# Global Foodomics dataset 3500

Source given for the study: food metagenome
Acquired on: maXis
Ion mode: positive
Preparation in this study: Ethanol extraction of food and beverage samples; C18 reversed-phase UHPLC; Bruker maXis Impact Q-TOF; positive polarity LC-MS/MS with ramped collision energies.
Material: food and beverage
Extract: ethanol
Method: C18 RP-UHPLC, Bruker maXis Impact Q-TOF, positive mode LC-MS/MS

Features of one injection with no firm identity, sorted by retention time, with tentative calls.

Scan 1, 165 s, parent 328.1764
202.0714:100[C8H12NO5+] 128.0347:36[C5H6NO3+] 328.1775:32[precursor] 154.0511:17[C7H8NO3+] 184.0622:14 166.0495:10[C8H8NO3+] 203.0760:9 138.0567:8 167.1079:7[C10H15O2+] 109.1023:5[C8H13+] 135.1181:5[C10H15+] 110.0244:5[C5H4NO2+] 112.0761:4[C6H10NO+] 107.0863:4
ID: Likely formula C16H25NO6 ([M+H]+, ion C16H26NO6+).

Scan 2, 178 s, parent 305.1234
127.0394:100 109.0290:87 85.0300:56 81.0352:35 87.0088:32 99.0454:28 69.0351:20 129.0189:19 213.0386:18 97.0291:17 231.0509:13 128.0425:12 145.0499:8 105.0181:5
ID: By mass alone: 129.0189 C5H5O4+, 127.0394 C6H7O3+, 109.0290 C6H5O2+, 105.0181 C3H5O4+, 97.0291 C5H5O2+.

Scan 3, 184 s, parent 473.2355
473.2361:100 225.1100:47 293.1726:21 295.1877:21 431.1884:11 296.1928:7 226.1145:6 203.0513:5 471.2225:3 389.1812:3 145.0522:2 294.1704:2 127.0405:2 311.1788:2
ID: Losses from the precursor: C3H6 to 431.1884, C6H12O6 to 293.1726.

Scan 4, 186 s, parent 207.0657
149.0243:100[C8H5O3+ (loss of C3H6O)] 147.0443:94[C9H7O2+ (loss of C2H4O2)] 119.0504:90[C8H7O+ (loss of C3H4O3)] 91.0553:73[C7H7+] 192.0419:55[C10H8O4+•] 132.0202:52 164.0468:33[C9H8O3+•] 135.0460:28 118.0413:28[C8H6O+•] 121.0285:24[C7H5O2+ (loss of C4H6O2)] 89.0394:23[C7H5+] 177.0195:22[C9H5O4+ (loss of C2H6)] 136.0528:21[C8H8O2+•] 163.0389:21[C9H7O3+ (loss of C2H4O)]
ID: Likely Sinapic acid, COc1cc(C=CC(=O)O)cc(OC)c1O or a close isomer (C11H12O5, [M+H-H2O]+). Likely class: Cinnamic acids and derivatives.
Ranked candidates for C11H12O5 [M+H-H2O]+: Sinapic acid, COc1cc(C=CC(=O)O)cc(OC)c1O (0.41); something else (0.59)

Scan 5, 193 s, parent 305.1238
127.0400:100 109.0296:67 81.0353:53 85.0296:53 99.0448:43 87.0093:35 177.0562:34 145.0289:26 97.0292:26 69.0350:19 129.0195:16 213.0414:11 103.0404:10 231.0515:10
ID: By mass alone: 127.0400 C6H7O3+, 99.0448 C5H7O2+, 97.0292 C5H5O2+.

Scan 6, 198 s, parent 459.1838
413.1785:100[C18H30NaO9+ (loss of CH2O2)] 457.1687:87 457.2405:84 289.0534:70[C9H14NaO9+] 287.0393:42[C9H12NaO9+] 459.1839:38[precursor] 371.1678:30[C16H28NaO8+ (loss of C3H4O3)] 415.1940:24[C18H32NaO9+ (loss of CO2)] 414.1848:24 245.0597:21[C17H9O2+] 243.0497:16[C10H11O7+] 208.0322:11 271.0454:10 439.1582:10
ID: Likely formula C19H32O11 ([M+Na]+, ion C19H32NaO11+). A better scan would help confirm this.

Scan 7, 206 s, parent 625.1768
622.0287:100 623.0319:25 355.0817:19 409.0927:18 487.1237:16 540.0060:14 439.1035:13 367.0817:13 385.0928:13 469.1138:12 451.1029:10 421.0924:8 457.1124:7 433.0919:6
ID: The ion is C28H33O16+. Some main peaks are unassigned, so the spectrum may be mixed.

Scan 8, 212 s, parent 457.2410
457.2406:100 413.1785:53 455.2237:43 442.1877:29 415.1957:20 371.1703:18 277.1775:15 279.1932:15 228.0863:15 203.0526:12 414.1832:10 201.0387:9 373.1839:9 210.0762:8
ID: Losses from the precursor: C3H6 to 415.1957, C6H12O6 to 277.1775.

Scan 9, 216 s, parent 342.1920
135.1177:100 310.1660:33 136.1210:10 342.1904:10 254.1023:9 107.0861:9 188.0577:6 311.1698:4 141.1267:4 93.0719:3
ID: Losses from the precursor: CH4O to 310.1660. By mass alone: 135.1177 C10H15+, 107.0861 C8H11+.

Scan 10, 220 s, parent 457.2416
457.2417:100[precursor] 455.2263:33 413.1801:29[C18H30NaO9+ (loss of C3H8)] 277.1781:11[C15H26NaO3+] 207.1002:10[C10H16NaO3+] 203.0534:8[C6H12NaO6+] 297.1689:8[C14H26NaO5+] 371.1669:7 415.1979:7 414.1813:6 275.1632:6[C15H24NaO3+] 209.1145:4 289.0551:3[C9H14NaO9+] 279.1952:3[C15H28NaO3+]
ID: Likely formula C21H38O9 ([M+Na]+, ion C21H38NaO9+).

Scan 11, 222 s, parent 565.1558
313.0714:100[C17H13O6+] 433.1138:66[C21H21O10+] 415.1033:42[C21H19O9+] 397.0926:38[C21H17O8+] 283.0608:23[C16H11O5+] 337.0722:22[C19H13O6+] 314.0746:20 565.1562:18[precursor] 434.1167:15 379.0819:15 367.0829:14[C20H15O7+] 416.1072:10 343.0823:8[C18H15O7+] 398.0962:8
ID: [M+H]+ of C26H28O14; a weak lead is O=c1cc(-c2ccc(O)cc2)oc2c(C3OC(CO)C(O)C(O)C3OC3OC(CO)C(O)C3O)c(O)cc(O)c12 or something close to it. Likely class: Flavonoids.
Ranked candidates for C26H28O14 [M+H]+: Isovitexin 2''-O-arabinoside, O=c1cc(-c2ccc(O)cc2)oc2cc(O)c(C3OC(CO)C(O)C(O)C3OC3OCC(O)C(O)C3O)c(O)c12 (0.10); O=c1cc(-c2ccc(O)cc2)oc2c(C3OC(CO)C(O)C(O)C3OC3OCC(O)C(O)C3O)c(O)cc(O)c12 (0.06); O=c1cc(-c2ccc(O)cc2)oc2c(C3OC(CO)C(O)C(O)C3OC3OC(CO)C(O)C3O)c(O)cc(O)c12 (0.04); something else (0.80)

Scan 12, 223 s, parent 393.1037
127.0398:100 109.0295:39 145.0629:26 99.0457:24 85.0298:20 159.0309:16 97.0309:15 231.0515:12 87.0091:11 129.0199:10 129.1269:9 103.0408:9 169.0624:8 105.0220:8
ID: Losses from the precursor: C6H10O5 to 231.0515. By mass alone: 127.0398 C6H7O3+.

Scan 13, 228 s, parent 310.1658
135.1174:100[C10H15+] 107.0861:15[C8H11+] 136.1199:10 310.1642:8[precursor] 93.0707:6[C7H9+]
ID: Ion formula probably C16H24NO5+.

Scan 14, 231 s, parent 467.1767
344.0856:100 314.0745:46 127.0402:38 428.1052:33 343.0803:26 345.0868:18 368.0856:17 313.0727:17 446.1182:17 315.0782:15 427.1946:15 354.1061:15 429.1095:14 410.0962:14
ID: Ion formula probably C19H31O13+. A better scan would help confirm this. Some main peaks are unassigned, so the spectrum may be mixed.

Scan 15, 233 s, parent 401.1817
153.1280:100[C10H17O+] 135.1176:67[C10H15+] 123.0440:57[C7H7O2+] 107.0869:51 93.0708:40[C7H9+] 127.0391:37[C6H7O3+] 145.1014:33[C11H13+] 119.0870:29 159.1186:25 105.0696:22[C8H9+] 95.0870:22 261.1479:21 109.0291:21[C6H5O2+] 109.1014:21[C8H13+]
ID: Likely formula C19H28O9 ([M+H]+, ion C19H29O9+).

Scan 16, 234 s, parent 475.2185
137.0970:100[C9H13O+] 207.1393:54[C13H19O2+] 161.1343:24 149.0968:21[C10H13O+] 189.1264:20 209.1538:17[C13H21O2+] 147.1171:16[C11H15+] 127.0390:15[C6H7O3+] 225.1471:13 151.1139:12 135.1178:11[C10H15+] 431.1896:10 135.0823:10 109.0288:9[C6H5O2+]
ID: Likely formula C22H34O11 ([M+H]+, ion C22H35O11+).

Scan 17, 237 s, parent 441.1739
441.1734:100[precursor] 397.1840:96[C18H30NaO8+ (loss of CO2)] 355.1741:32[C16H28NaO7+ (loss of C3H2O3)] 423.1635:22[C19H28NaO9+ (loss of H2O)] 398.1870:20 289.0533:17[C9H14NaO9+] 287.0373:13[C9H12NaO9+] 379.1743:12[C18H28NaO7+ (loss of CH2O3)] 271.0416:7 193.1223:7[C12H17O2+] 243.0493:6[C8H12NaO7+] 356.1769:5 337.1650:5[C18H25O6+] 424.1669:4
ID: Likely formula C19H30O10 ([M+Na]+, ion C19H30NaO10+).

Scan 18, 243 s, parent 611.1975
303.0872:100[C16H15O6+] 301.0716:22[C16H13O6+] 304.0905:17 153.0190:14[C7H5O4+] 177.0553:9[C10H9O3+] 195.0296:6[C9H7O5+] 263.0557:5[C13H11O6+] 85.0299:5 129.0553:4[C6H9O3+] 302.0750:4
ID: [M+H]+ of C28H34O15; a weak lead is Hesperidin, COc1ccc(C2CC(=O)c3c(O)cc(OC4OC(COC5OC(C)C(O)C(O)C5O)C(O)C(O)C4O)cc3O2)cc1O or something close to it. Likely class: Flavonoids.
Ranked candidates for C28H34O15 [M+H]+: Hesperidin, COc1ccc(C2CC(=O)c3c(O)cc(OC4OC(COC5OC(C)C(O)C(O)C5O)C(O)C(O)C4O)cc3O2)cc1O (0.52); Neohesperidin, COc1ccc(C2CC(=O)c3c(O)cc(OC4OC(CO)C(O)C(O)C4OC4OC(C)C(O)C(O)C4O)cc3O2)cc1O (0.15); something else (0.33)

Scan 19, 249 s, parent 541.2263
541.2264:100[precursor] 497.2367:69[C23H38NaO10+ (loss of CO2)] 277.1783:57[C15H26NaO3+] 293.1732:28[C15H26NaO4+] 275.1630:21[C15H24NaO3+] 498.2397:18 455.2281:16 499.2482:15 289.0545:15[C9H14NaO9+] 287.0378:7[C9H12NaO9+] 278.1813:6 276.1656:5 355.1369:4[C15H24NaO8+] 457.2404:4[C21H38NaO9+ (loss of C3O3)]
ID: Likely formula C24H38O12 ([M+Na]+, ion C24H38NaO12+).

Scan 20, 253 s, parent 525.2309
207.0656:100[C11H11O4+] 289.0537:56[C9H14NaO9+] 525.2314:43[precursor] 175.0398:35[C10H7O3+] 483.2577:21 287.0380:18[C9H12NaO9+] 208.0698:13 481.2405:12[C23H38NaO9+ (loss of CO2)] 507.2188:8 351.1092:7 245.0649:7[C8H14NaO7+] 441.2471:6[C21H38NaO8+ (loss of C3O3)] 147.0432:6[C7H8NaO2+] 290.0573:6
ID: Likely formula C24H38O11 ([M+Na]+, ion C24H38NaO11+).

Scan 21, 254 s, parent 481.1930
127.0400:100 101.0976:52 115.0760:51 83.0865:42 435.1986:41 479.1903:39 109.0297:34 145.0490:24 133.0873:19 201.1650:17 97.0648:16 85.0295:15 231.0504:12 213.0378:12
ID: By mass alone: 127.0400 C6H7O3+, 115.0760 C6H11O2+.

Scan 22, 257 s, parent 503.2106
503.2104:100[precursor] 459.2202:66[C20H36NaO10+ (loss of CO2)] 460.2226:19 417.2087:15 501.1947:15 457.2050:15[C20H34NaO10+ (loss of CH2O2)] 207.0656:14[C11H11O4+] 133.1022:13[C10H13+] 219.1754:11[C15H23O+] 161.1331:11[C12H17+] 207.1739:10 201.1636:8[C15H21+] 133.0654:8[C9H9O+] 145.1022:8[C11H13+]
ID: Ion formula probably C21H36NaO12+.

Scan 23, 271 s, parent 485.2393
133.1025:100[C10H13+] 219.1751:30[C15H23O+] 147.1166:29[C11H15+] 105.0710:29[C8H9+] 159.1177:28[C12H15+] 201.1645:27[C15H21+] 127.0394:21[C6H7O3+] 145.1023:21[C11H13+] 119.0858:21[C9H11+] 135.1182:20[C10H15+] 161.1323:17[C12H17+] 217.1599:17[C15H21O+] 125.0950:16 121.1024:16[C9H13+]
ID: Ion formula probably C24H37O10+.

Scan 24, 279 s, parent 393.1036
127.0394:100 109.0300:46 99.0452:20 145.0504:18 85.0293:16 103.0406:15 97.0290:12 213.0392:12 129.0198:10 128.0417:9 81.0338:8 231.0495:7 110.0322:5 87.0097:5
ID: Losses from the precursor: C6H12O6 to 213.0392. By mass alone: 127.0394 C6H7O3+, 97.0290 C5H5O2+, 85.0293 C4H5O2+, 81.0338 C5H5O+.

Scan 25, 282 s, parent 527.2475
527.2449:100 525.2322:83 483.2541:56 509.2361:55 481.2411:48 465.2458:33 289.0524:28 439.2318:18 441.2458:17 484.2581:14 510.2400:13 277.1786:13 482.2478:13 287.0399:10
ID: Losses from the precursor: H2O to 509.2361, CH2O2 to 481.2411, C3H2O3 to 441.2458.

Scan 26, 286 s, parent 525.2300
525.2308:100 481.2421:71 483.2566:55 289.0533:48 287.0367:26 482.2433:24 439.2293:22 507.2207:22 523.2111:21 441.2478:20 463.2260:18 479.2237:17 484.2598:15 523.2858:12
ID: The ion is C24H38NaO11+. A better scan would help confirm this.

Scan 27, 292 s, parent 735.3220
735.3229:100[precursor] 177.0553:24[C10H9O3+] 345.0977:11 347.0815:6 732.2900:6 732.3498:5 733.2820:5 127.0425:4[C9H5N+•] 207.0684:4 733.3547:4 313.0687:4 145.0493:4 714.2552:4 282.1400:3
ID: Likely formula C37H44N8O7 ([M+Na]+, ion C37H44N8NaO7+). Another ion of the same compound would help confirm this.

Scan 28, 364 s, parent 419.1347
389.0880:100[C19H17O9+ (loss of C2H6)] 419.1345:27[precursor] 361.0917:25[C18H17O8+ (loss of C3H6O)] 390.0905:20 404.1107:16[C20H20O9+•] 417.2166:7 371.0735:7 346.0702:6 362.0974:6 328.0623:5 386.1015:5 343.0829:4[C18H15O7+ (loss of C3H8O2)] 374.0663:4 391.0907:3
ID: [M+H]+ of C21H22O9; a weak lead is 7-Hydroxy-3,3',4',5,6,8-hexamethoxyflavone, COc1ccc(-c2oc3c(OC)c(O)c(OC)c(OC)c3c(=O)c2OC)cc1OC or something close to it. Likely class: Flavonoids.
Ranked candidates for C21H22O9 [M+H]+: COc1ccc(-c2oc3c(OC)c(OC)c(OC)c(O)c3c(=O)c2OC)cc1OC (0.30); Natsudaidain, COc1ccc(-c2oc3c(OC)c(OC)c(OC)c(OC)c3c(=O)c2O)cc1OC (0.07); 7-Hydroxy-3,3',4',5,6,8-hexamethoxyflavone, COc1ccc(-c2oc3c(OC)c(O)c(OC)c(OC)c3c(=O)c2OC)cc1OC (0.05); Gardenin A, COc1cc(-c2cc(=O)c3c(O)c(OC)c(OC)c(OC)c3o2)cc(OC)c1OC (0.03); something else (0.55)

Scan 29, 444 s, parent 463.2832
337.2748:100[C21H37O3+] 338.2787:23 127.0156:13[C2H8O4P+] 155.0109:10[C3H8O5P+] 95.0869:8 183.0416:7[C5H12O5P+] 201.0531:7[C5H14O6P+] 98.9859:5 109.1021:4[C8H13+] 263.2409:4 133.1021:3 339.2804:3
ID: [M+H]+ of C23H43O7P; a weak lead is CCCCCC=CCC=CCCCCCCCC(=O)OCC(O)COP(=O)(O)OCC or something close to it. Likely class: Glycerophospholipids.
Ranked candidates for C23H43O7P [M+H]+: CCCCCC=CCC=CCCCCCCCC(=O)OCC(O)COP(=O)(O)OCC (0.41); CCCCCC=CCC=CCCCCCCCC(=O)OC(CO)COP(=O)(O)OCC (in silico) (0.05); something else (0.54)
